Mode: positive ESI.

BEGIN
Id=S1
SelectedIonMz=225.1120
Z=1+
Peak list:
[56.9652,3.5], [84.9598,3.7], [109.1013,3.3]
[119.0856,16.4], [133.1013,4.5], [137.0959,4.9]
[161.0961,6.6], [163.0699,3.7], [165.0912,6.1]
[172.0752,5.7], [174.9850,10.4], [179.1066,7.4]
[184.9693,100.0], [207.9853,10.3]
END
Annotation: Ion C12H17O4+, likely [M+H]+ of C12H16O4; structure open. Much of the strong signal is not assigned to this ion. RT = 2.7 min

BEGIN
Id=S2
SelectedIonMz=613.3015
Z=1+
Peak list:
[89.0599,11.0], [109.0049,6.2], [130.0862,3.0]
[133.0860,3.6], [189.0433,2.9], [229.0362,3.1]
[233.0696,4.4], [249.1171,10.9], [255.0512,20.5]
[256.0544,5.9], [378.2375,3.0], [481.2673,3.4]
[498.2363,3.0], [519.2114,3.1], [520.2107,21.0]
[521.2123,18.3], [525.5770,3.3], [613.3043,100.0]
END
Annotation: Ion formula probably C35H41N4O6+. This scan alone may not settle the call. (p = 0.69). RT = 2.7 min.
Fragment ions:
  m/z 130.0862 C6H12NO2+
  m/z 233.0696 C12H11NO4+•
  m/z 255.0512 C12H7N4O3+
  m/z 378.2375 C20H32N3O4+
  m/z 481.2673 C28H37N2O5+
  m/z 498.2363 C30H32N3O4+
  m/z 520.2107 C33H30NO5+ (C2H11N3O lost)
  m/z 613.3043 C35H41N4O6+ (precursor)

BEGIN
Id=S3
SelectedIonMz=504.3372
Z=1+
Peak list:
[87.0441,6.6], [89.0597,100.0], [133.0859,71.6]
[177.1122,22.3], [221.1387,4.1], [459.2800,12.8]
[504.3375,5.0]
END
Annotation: Tentatively CCOCCOCCOCCOCCOCCOCCOCCOCCOCCOCCO (C22H46O11, [M+NH4]+). (p = 0.64). RT = 2.8 min.
Ranked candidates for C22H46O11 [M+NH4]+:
  CCOCCOCCOCCOCCOCCOCCOCCOCCOCCOCCO, p=0.64
  OCCOCCOCCOCCOCCCCOCCOCCOCCOCCOCCO, p=0.03
  not listed, p=0.33
Fragment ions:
  m/z 87.0441 C4H7O2+
  m/z 89.0597 C4H9O2+
  m/z 177.1122 C8H17O4+
  m/z 221.1387 C10H21O5+
  m/z 459.2800 C20H43O11+ (C2H7N lost)
  m/z 504.3375 C22H50NO11+ (precursor)

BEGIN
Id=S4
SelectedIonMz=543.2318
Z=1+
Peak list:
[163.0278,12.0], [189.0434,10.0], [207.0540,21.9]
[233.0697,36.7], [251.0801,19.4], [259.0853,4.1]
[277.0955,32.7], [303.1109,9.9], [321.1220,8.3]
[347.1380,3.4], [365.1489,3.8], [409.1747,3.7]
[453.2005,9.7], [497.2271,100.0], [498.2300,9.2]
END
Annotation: Ion formula probably C26H36N2NaO9+. This ion alone may not settle the call. (p = 0.62). RT = 2.8 min.
Fragment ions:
  m/z 207.0540 C11H8N2NaO+
  m/z 251.0801 C13H12N2NaO2+
  m/z 277.0955 C15H14N2NaO2+
  m/z 303.1109 C17H16N2NaO2+
  m/z 321.1220 C17H18N2NaO3+
  m/z 497.2271 C25H34N2NaO7+ (CH2O2 lost)

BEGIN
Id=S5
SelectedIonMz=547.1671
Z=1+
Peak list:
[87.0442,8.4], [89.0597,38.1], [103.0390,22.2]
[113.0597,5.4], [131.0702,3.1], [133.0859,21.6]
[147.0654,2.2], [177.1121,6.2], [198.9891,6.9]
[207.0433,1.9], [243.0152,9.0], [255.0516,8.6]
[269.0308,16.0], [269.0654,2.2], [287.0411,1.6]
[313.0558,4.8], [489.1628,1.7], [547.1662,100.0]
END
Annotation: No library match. No formula scored well. Low-mass fragments fit 103.0390 C4H7O3+, 89.0597 C4H9O2+, 87.0442 C4H7O2+. Possible markers: 89.0597 (polyethylene glycol unit). RT = 2.8 min

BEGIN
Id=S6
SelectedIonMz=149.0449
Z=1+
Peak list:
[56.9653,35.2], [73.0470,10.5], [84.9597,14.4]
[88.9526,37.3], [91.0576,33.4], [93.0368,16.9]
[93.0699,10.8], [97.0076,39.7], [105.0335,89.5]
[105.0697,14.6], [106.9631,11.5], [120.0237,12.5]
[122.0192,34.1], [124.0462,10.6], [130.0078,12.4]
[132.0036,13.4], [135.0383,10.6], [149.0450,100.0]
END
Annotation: Ion formula probably C5H9O5+. The call may need more than this one scan. Much of the strong signal is not assigned to this ion. RT = 2.8 min

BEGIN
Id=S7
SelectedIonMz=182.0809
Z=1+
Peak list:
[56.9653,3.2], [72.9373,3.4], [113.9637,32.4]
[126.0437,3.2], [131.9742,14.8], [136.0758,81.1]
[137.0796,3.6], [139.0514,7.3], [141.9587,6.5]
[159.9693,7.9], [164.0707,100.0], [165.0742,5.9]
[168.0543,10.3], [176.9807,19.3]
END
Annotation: Ion C9H12NO3+, likely [M+H]+ of C9H11NO3; structure open. (p = 0.89). RT = 2.9 min.
Fragment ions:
  m/z 136.0758 C8H10NO+ (CH2O2 lost)
  m/z 164.0707 C9H10NO2+ (H2O lost)

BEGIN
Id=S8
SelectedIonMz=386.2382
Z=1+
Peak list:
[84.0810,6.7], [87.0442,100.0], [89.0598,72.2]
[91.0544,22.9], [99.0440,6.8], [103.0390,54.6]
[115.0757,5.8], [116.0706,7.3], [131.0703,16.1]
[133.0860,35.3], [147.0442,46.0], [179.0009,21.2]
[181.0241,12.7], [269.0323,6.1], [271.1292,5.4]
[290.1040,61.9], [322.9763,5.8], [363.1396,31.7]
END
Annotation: Ion formula probably C16H36NO9+. (p = 0.59). RT = 2.9 min.
Fragment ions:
  m/z 84.0810 C5H10N+
  m/z 87.0442 C4H7O2+
  m/z 89.0598 C4H9O2+
  m/z 91.0544 C7H7+
  m/z 99.0440 C5H7O2+
  m/z 103.0390 C4H7O3+
  m/z 115.0757 C6H11O2+
  m/z 116.0706 C5H10NO2+
  m/z 131.0703 C6H11O3+
  m/z 147.0442 C9H7O2+

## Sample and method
Source: Homo sapiens
Acquired on: Q Exactive
Study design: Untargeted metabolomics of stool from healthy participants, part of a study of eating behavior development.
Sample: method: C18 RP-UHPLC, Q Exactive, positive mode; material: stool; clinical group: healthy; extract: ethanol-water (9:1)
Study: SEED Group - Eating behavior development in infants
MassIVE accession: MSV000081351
